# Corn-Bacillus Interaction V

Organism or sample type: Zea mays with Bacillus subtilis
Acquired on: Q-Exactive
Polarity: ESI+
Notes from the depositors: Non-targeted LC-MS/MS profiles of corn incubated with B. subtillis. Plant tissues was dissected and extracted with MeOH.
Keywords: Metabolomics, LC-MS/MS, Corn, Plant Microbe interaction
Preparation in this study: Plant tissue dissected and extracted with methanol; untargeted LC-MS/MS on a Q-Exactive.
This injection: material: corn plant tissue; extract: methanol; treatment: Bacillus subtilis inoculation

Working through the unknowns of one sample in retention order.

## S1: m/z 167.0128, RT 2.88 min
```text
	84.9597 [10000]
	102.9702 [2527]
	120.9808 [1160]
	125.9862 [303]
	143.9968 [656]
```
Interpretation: Reads as calcium adduct ion (CaC5H7N2O2+).

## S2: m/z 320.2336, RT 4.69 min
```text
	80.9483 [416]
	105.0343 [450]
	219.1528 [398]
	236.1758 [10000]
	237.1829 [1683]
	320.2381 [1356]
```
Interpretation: Tentative formulas, best first: C18H30N3O2+ (58% of fragment height). If right, neutral C18H29N3O2, [M+H]+. Assuming C18H30N3O2+: main product ions: 236.1758 C13H22N3O+, 105.0343 C7H5O+. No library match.

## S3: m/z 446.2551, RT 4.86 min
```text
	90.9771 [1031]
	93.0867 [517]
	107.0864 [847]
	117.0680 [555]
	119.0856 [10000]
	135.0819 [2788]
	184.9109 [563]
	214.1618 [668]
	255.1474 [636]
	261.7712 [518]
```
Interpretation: Best ion formula, uncertain: C25H36NO6+. This scan alone may not settle the call.
Peak assignments: 107.0864: C8H11+; 119.0856: C9H11+

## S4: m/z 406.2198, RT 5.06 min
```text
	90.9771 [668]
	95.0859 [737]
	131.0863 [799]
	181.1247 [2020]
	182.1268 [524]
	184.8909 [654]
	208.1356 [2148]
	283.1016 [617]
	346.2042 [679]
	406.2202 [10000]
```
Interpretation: No formula scored well. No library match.

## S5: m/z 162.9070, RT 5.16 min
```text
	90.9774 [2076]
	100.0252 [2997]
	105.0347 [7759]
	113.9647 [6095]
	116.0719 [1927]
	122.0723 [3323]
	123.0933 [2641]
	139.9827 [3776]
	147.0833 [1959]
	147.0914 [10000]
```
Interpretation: No formula scored well. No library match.

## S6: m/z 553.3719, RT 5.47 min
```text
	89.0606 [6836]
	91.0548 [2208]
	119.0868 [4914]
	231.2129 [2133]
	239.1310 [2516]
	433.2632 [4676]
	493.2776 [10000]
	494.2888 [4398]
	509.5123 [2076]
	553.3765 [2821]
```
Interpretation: No formula scored well. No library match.

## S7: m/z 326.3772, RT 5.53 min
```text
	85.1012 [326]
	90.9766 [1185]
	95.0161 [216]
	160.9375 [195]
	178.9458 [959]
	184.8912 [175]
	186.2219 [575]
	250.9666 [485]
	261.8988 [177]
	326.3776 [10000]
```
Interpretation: Best ion formula, uncertain: C22H48N+. The call may need more than this one scan.

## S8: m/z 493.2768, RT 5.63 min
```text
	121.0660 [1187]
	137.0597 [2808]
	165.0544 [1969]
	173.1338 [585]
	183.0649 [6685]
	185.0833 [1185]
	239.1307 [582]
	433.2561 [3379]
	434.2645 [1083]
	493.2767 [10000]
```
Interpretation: Best ion formula, uncertain: C25H42NaO8+.
Peak assignments: 137.0597: C8H9O2+; 165.0544: C9H9O3+; 183.0649: C9H11O4+; 433.2561: C23H38NaO6+ (C2H4O2 lost); 493.2767: precursor

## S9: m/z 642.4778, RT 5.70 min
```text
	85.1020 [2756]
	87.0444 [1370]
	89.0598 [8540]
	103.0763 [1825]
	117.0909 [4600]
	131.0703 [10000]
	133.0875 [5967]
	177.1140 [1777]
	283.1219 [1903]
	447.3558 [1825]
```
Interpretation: Ion C32H68NO11+, likely [M+NH4]+ of C32H64O11; structure open.
Peak assignments: 85.1020: C6H13+; 87.0444: C4H7O2+; 89.0598: C4H9O2+; 103.0763: C5H11O2+; 117.0909: C6H13O2+; 131.0703: C6H11O3+; 177.1140: C11H15NO+•
Structure candidates, most likely first: 27% CCCCCCCCCCCCOCCOCCOCCOCCOCCOCCOCCOCCOCCC(=O)OC as [M+NH4]+; 19% CCCCCCCCCCCCOCCOCCOCCOCCOCCOCCOCCOCCOCCOC(C)=O as [M+NH4]+; 6% CCCCCCCCCCOCCOCCOCCOCCOCCOCCOCCOCCOCCOCCOCCN as [M+H]+; 4% CCCCCCCCCCCCCC(=O)OCCOCCOCCOCCOCCOCCOCCOCCOCCO as [M+NH4]+; 44% other

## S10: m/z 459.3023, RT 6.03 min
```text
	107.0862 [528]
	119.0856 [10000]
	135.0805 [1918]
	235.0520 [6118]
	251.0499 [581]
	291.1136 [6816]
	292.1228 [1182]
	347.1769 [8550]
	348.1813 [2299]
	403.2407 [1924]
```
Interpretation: Ion C28H44O3P+, likely [M+H]+ of C28H43O3P; structure open. Likely class: Benzene and substituted derivatives.
Peak assignments: 107.0862: C8H11+; 119.0856: C9H11+; 235.0520: C12H12O3P+; 291.1136: C16H20O3P+; 292.1228: C16H21O3P+•; 347.1769: C20H28O3P+; 403.2407: C24H36O3P+ (C4H8 lost)
Structure candidates for C28H43O3P [M+H]+, most likely first: 49% bis(2,4-ditert-butylphenyl) hydrogen phosphite, CC(C)(C)c1ccc(OP(O)Oc2ccc(C(C)(C)C)cc2C(C)(C)C)c(C(C)(C)C)c1; 3% bis(3,5-ditert-butylphenyl) hydrogen phosphite, CC(C)(C)c1cc(OP(O)Oc2cc(C(C)(C)C)cc(C(C)(C)C)c2)cc(C(C)(C)C)c1; 3% bis(3,4-ditert-butylphenyl) hydrogen phosphite, CC(C)(C)c1ccc(OP(O)Oc2ccc(C(C)(C)C)c(C(C)(C)C)c2)cc1C(C)(C)C; 45% other

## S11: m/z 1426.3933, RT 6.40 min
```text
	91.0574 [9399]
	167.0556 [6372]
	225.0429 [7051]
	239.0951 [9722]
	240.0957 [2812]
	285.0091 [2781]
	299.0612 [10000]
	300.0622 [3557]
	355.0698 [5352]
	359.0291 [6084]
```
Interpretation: Likely siloxane background ion.

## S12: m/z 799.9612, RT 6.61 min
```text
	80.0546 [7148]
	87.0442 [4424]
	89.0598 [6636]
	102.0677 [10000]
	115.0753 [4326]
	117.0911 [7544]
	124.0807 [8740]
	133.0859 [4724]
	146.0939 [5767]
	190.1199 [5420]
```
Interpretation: No formula scored well. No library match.

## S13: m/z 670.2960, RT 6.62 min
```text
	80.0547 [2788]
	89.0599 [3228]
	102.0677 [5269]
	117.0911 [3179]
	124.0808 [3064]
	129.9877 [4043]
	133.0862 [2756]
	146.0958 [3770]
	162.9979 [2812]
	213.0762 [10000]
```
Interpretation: No formula scored well. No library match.

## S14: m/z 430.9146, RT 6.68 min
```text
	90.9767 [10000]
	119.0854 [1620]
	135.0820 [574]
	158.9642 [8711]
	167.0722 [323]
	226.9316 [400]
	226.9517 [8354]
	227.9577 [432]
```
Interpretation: Reads as salt cluster ion (C6H6O12Na7+).

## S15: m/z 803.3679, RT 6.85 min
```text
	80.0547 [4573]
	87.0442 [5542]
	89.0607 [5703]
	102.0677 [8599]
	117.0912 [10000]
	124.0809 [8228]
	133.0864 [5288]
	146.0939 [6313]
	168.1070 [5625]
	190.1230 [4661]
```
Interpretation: No formula scored well. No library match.

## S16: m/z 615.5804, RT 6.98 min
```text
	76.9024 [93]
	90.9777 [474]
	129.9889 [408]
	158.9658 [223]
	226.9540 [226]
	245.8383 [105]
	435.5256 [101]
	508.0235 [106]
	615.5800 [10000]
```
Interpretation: Likely inorganic or metal-containing ion.
